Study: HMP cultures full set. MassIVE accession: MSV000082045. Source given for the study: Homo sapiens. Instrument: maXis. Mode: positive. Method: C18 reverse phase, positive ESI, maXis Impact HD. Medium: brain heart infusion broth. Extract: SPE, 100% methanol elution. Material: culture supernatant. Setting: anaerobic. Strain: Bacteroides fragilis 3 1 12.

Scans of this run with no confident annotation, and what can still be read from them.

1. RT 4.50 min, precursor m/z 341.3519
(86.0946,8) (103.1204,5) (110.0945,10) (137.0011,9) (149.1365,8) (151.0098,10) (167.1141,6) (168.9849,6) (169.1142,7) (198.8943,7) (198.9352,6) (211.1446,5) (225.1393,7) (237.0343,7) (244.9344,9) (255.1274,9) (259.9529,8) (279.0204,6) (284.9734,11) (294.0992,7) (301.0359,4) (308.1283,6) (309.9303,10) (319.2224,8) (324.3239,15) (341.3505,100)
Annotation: Ion formula probably C21H45N2O+.

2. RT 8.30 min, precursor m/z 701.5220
(132.0969,3) (150.9878,2) (164.0078,4)[C2H8NNaO4P+] (164.9185,3) (185.8895,3) (201.0370,3) (252.2614,3) (278.2035,2) (327.1760,3) (334.2762,10) (338.2998,3)[C19H41NNaO2+] (348.7249,2) (365.1443,3) (396.8997,3) (494.8015,3) (520.5016,4) (537.1281,3) (538.5202,22)[C34H68NO3+] (539.5234,9) (539.5659,7) (540.5424,6) (560.4954,10) (561.4954,7) (565.5405,3) (578.5148,6) (579.5791,3) (580.5551,2) (640.5189,3) (658.4845,18) (659.4879,6) (698.3925,2) (698.4852,2) (698.6501,3) (698.9824,3) (699.5806,3) (701.5197,100)[C36H75N2NaO7P+ (precursor)]
Annotation: Tentatively the lipid PE-Cer 34:0;O3 (C36H75N2O7P, [M+Na]+). Another ion of the same compound would help confirm this. (p = 0.55)

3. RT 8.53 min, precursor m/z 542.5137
(81.0697,7)[C6H9+] (95.0819,4) (100.0754,4)[C5H10NO+] (109.0991,11) (121.1012,6)[C9H13+] (172.9855,6) (211.1983,5) (213.1118,4) (219.2140,6) (223.0950,4) (238.2511,4)[C16H32N+] (252.2683,20)[C17H34N+] (253.2700,5) (254.2517,12) (256.2639,5)[C16H34NO+] (270.2796,40)[C17H36NO+] (271.2945,5) (282.2915,5) (283.2799,7) (288.2939,12) (300.2928,4) (310.3155,5) (312.2838,5) (387.1811,6) (388.8282,4) (393.3277,4) (447.2029,5) (482.4798,6) (489.4894,4) (506.4899,19)[C33H64NO2+ (loss of 2 H2O)] (507.4769,7)[C33H63O3+ (loss of H2O + NH3)] (508.5164,4) (515.1552,4) (524.5024,100)[C33H66NO3+ (loss of H2O)] (525.5027,56) (526.4950,4)
Annotation: C33H68NO4+; most likely C33H67NO4 as [M+H]+. No structure assigned. (p = 0.98)

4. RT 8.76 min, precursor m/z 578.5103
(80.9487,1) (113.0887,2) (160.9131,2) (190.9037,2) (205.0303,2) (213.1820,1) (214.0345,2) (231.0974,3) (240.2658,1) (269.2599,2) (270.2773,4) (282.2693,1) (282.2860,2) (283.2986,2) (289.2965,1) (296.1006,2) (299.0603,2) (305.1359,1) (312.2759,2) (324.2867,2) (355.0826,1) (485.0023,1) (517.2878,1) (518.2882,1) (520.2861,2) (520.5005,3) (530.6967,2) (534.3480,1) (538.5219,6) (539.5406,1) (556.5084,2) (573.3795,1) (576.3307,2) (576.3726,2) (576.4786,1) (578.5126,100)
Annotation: Composition C34H69NNaO4+; not identified further. Another ion of the same compound would help confirm this.
